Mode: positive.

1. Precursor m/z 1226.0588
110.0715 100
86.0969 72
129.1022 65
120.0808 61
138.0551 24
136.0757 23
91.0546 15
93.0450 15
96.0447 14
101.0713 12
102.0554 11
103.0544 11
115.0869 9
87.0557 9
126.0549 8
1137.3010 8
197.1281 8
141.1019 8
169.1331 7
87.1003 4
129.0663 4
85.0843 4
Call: By mass alone: 120.0808 C8H10N+, 110.0715 C5H8N3+, 86.0969 C5H12N+. Elutes at 6.1 min.

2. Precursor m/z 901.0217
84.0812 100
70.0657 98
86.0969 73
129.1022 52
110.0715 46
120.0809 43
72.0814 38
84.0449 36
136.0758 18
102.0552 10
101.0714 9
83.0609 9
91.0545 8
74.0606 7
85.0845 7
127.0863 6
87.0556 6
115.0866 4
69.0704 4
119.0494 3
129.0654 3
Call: By mass alone: 86.0969 C5H12N+, 84.0812 C5H10N+, 70.0657 C4H8N+. Elutes at 6.1 min.

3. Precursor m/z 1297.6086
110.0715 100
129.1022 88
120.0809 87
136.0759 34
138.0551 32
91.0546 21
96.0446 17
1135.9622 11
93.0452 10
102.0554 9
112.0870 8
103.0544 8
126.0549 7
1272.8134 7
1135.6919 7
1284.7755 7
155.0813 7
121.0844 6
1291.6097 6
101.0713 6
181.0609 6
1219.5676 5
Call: By mass alone: 120.0809 C8H10N+, 110.0715 C5H8N3+, 91.0546 C7H7+. Elutes at 6.2 min.

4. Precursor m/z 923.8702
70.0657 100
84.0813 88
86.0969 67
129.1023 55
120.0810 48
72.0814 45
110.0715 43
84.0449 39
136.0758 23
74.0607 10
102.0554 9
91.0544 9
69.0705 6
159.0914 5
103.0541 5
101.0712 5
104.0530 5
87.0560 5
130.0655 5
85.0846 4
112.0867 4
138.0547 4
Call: By mass alone: 86.0969 C5H12N+, 84.0813 C5H10N+, 70.0657 C4H8N+. Elutes at 6.2 min.

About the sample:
Species: Mus musculus
Instrument: Q Exactive
Sample metadata: material: heart slices; method: C8 column, positive mode, Q Exactive; extract: methanol-water (1:1); latitude and longitude as deposited: 35.19 N, 97.44 W
Data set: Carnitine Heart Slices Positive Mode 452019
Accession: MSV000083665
